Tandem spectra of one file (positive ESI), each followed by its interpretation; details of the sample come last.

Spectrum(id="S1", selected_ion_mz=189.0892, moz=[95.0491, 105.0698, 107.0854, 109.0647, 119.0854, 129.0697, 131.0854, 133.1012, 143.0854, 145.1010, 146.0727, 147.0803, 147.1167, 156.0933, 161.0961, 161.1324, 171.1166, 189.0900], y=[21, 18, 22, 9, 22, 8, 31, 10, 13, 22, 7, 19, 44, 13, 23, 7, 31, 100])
By mass alone: 145.1010 C11H13+, 143.0854 C11H11+, 133.1012 C10H13+, 131.0854 C10H11+, 129.0697 C10H9+, 119.0854 C9H11+, 109.0647 C7H9O+, 107.0854 C8H11+, 105.0698 C8H9+, 95.0491 C6H7O+. RT = 2.7 min

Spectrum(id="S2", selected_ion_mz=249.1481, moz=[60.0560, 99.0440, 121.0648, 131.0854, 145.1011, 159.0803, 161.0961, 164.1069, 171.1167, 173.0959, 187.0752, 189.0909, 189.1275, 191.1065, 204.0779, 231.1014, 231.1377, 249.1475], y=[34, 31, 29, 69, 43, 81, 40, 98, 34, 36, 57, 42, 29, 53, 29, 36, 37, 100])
Composition C15H21O3+; not identified further. RT = 2.7 min.
Peak formulas, by exact mass: 99.0440: C5H7O2+ | 121.0648: C8H9O+ | 131.0854: C10H11+ | 145.1011: C11H13+ | 159.0803: C11H11O+ | 161.0961: C11H13O+ | 171.1167: C13H15+ | 173.0959: C12H13O+ | 187.0752: C12H11O2+ | 189.0909: C12H13O2+ | 189.1275: C13H17O+ | 191.1065: C12H15O2+ | 231.1377: C15H19O2+ | 249.1475: C15H21O3+ precursor

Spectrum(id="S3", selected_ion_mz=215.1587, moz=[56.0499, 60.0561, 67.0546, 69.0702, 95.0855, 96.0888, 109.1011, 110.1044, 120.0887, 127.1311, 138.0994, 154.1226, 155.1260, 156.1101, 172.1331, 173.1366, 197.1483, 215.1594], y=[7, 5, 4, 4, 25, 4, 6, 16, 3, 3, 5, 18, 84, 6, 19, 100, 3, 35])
Composition C10H20N3O2+; not identified further. What was isolated is the M+1 isotope of that ion. RT = 2.8 min

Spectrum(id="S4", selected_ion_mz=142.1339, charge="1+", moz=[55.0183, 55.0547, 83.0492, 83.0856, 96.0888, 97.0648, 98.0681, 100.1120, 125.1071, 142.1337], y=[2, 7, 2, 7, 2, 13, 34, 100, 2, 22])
Ion C7H16N3+, likely [M+H]+ of C7H15N3; structure open. RT = 2.8 min.
Peak formulas, by exact mass: 55.0547: C4H7+ | 83.0856: C6H11+ | 100.1120: C6H14N+ | 142.1337: C7H16N3+ precursor

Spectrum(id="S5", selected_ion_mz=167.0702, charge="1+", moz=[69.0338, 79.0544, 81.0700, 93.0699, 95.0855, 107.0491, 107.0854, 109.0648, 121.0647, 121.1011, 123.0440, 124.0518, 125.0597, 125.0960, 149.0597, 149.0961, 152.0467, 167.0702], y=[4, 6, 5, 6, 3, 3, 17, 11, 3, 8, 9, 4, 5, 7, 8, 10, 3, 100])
Ion C9H11O3+, likely [M+H]+ of C9H10O3; structure open. RT = 2.9 min.
Peak formulas, by exact mass: 69.0338: C4H5O+ | 79.0544: C6H7+ | 81.0700: C6H9+ | 93.0699: C7H9+ | 95.0855: C7H11+ | 107.0491: C7H7O+ | 109.0648: C7H9O+ | 121.0647: C8H9O+ | 123.0440: C7H7O2+ | 124.0518: C7H8O2+• | 125.0597: C7H9O2+ | 149.0597: C9H9O2+ | 152.0467: C8H8O3+• | 167.0702: C9H11O3+ precursor

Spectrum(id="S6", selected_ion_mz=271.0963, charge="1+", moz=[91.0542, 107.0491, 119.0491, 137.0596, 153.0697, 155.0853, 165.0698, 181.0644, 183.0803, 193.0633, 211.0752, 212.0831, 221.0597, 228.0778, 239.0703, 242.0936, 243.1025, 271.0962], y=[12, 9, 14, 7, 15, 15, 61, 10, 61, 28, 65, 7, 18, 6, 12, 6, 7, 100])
[M+H]+ of C16H14O4; a weak lead is COc1cc(C=Cc2ccc(O)c(C=O)c2)ccc1O or something close to it. Likely class: Stilbenes. RT = 2.7 min.
Ranked candidates for C16H14O4 [M+H]+: COc1cc(C=Cc2ccc(O)c(C=O)c2)ccc1O, p=0.12 | COc1cc(C=Cc2ccc(O)cc2)cc(C=O)c1O (in silico), p=0.05 | something else, p=0.83
Peak formulas, by exact mass: 91.0542: C7H7+ | 107.0491: C7H7O+ | 119.0491: C8H7O+ | 137.0596: C8H9O2+ | 153.0697: C12H9+ | 155.0853: C12H11+ | 165.0698: C13H9+ | 181.0644: C13H9O+ | 183.0803: C13H11O+ | 211.0752: C14H11O2+ | 212.0831: C14H12O2+• | 221.0597: C15H9O2+ | 239.0703: C15H11O3+ | 271.0962: C16H15O4+ precursor

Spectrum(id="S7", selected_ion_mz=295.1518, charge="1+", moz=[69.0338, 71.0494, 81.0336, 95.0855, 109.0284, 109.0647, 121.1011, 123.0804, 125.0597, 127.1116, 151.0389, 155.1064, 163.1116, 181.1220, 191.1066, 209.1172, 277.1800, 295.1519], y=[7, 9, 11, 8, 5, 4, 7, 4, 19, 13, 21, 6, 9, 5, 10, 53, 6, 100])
Tentative composition C14H24NaO5+. Another ion of the same compound would help confirm this. RT = 2.9 min.
Peak formulas, by exact mass: 69.0338: C4H5O+ | 71.0494: C4H7O+ | 81.0336: C5H5O+ | 95.0855: C7H11+ | 109.0284: C6H5O2+ | 109.0647: C7H9O+ | 121.1011: C9H13+ | 123.0804: C8H11O+ | 125.0597: C7H9O2+ | 127.1116: C8H15O+ | 151.0389: C8H7O3+ | 155.1064: C9H15O2+ | 163.1116: C11H15O+ | 181.1220: C11H17O2+ | 191.1066: C12H15O2+ | 209.1172: C12H17O3+ | 295.1519: C14H24NaO5+ precursor

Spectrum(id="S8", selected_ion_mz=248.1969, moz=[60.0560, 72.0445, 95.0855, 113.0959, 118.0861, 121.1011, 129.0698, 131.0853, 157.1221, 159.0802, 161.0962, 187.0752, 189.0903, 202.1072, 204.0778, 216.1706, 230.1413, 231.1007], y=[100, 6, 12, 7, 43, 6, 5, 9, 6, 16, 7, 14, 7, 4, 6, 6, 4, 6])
By mass alone: 157.1221 C9H17O2+, 118.0861 C5H12NO2+, 113.0959 C7H13O+, 95.0855 C7H11+, 72.0445 C3H6NO+. Formula candidates: C11H26N3O3+ (score 0.11, explains 62%). RT = 2.6 min

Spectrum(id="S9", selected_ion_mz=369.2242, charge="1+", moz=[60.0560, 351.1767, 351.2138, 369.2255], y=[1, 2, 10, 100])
Tentative composition C18H34NaO6+. RT = 2.6 min.
Peak formulas, by exact mass: 351.2138: C18H32NaO5+ | 369.2255: C18H34NaO6+ precursor

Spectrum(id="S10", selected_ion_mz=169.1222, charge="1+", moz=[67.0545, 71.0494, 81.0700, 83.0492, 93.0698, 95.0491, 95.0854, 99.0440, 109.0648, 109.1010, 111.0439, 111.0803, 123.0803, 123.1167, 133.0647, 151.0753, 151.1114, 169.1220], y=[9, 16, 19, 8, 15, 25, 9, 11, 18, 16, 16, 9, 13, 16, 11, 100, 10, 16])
Ion C10H17O2+, likely [M+H]+ of C10H16O2; structure open. RT = 2.7 min.
Peak formulas, by exact mass: 67.0545: C5H7+ | 71.0494: C4H7O+ | 81.0700: C6H9+ | 83.0492: C5H7O+ | 93.0698: C7H9+ | 95.0491: C6H7O+ | 95.0854: C7H11+ | 99.0440: C5H7O2+ | 109.0648: C7H9O+ | 109.1010: C8H13+ | 111.0439: C6H7O2+ | 111.0803: C7H11O+ | 123.0803: C8H11O+ | 123.1167: C9H15+ | 151.1114: C10H15O+ | 169.1220: C10H17O2+ precursor

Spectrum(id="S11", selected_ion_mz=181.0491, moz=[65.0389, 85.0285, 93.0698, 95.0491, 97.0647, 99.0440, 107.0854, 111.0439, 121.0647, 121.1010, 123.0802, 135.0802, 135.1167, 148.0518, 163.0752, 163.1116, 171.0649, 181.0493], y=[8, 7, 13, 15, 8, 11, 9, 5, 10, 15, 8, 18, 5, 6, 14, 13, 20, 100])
Composition C9H9O4+; not identified further. RT = 2.6 min

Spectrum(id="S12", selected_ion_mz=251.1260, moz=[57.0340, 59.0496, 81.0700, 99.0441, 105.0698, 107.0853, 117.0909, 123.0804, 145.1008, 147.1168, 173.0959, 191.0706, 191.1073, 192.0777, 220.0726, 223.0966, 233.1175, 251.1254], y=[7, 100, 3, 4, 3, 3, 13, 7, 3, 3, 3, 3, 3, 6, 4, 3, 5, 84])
Tentative composition C12H20NaO4+. Another ion of the same compound would help confirm this. RT = 2.9 min.
Peak formulas, by exact mass: 57.0340: C3H5O+ | 59.0496: C3H7O+ | 99.0441: C5H7O2+ | 117.0909: C6H13O2+ | 123.0804: C8H11O+ | 251.1254: C12H20NaO4+ precursor

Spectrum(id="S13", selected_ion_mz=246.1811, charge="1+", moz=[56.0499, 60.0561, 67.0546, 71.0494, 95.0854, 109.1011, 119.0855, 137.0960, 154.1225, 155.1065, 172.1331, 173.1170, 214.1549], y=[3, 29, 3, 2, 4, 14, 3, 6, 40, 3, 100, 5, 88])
Ion C11H24N3O3+, likely [M+H]+ of C11H23N3O3; structure open. RT = 2.8 min.
Peak formulas, by exact mass: 95.0854: C7H11+ | 109.1011: C8H13+ | 137.0960: C9H13O+ | 154.1225: C9H16NO+ | 172.1331: C9H18NO2+ | 173.1170: C9H17O3+ | 214.1549: C10H20N3O2+

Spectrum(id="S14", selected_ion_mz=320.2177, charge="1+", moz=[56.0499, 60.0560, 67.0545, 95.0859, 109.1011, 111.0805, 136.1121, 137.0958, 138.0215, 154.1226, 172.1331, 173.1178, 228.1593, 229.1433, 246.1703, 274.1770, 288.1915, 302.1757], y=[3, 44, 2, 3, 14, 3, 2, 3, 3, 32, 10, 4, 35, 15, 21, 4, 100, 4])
Tentative composition C14H30N3O5+. RT = 2.6 min.
Peak formulas, by exact mass: 109.1011: C8H13+ | 154.1226: C9H16NO+ | 172.1331: C9H18NO2+ | 173.1178: C9H17O3+ | 228.1593: C12H22NO3+ | 229.1433: C12H21O4+ | 246.1703: C12H24NO4+ | 288.1915: C13H26N3O4+

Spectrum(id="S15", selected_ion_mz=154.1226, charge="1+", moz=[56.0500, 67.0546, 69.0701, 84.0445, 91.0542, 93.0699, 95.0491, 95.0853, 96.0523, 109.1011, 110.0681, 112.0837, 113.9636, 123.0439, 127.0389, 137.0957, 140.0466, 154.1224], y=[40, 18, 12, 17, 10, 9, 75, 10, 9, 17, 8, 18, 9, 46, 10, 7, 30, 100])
Tentative composition C9H16NO+. RT = 2.8 min.
Peak formulas, by exact mass: 56.0500: C3H6N+ | 67.0546: C5H7+ | 69.0701: C5H9+ | 84.0445: C4H6NO+ | 91.0542: C7H7+ | 93.0699: C7H9+ | 95.0491: C6H7O+ | 95.0853: C7H11+ | 109.1011: C8H13+ | 137.0957: C9H13O+ | 154.1224: C9H16NO+ precursor

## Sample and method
Source given for the study: environmental samples
Instrument: Q Exactive
Method: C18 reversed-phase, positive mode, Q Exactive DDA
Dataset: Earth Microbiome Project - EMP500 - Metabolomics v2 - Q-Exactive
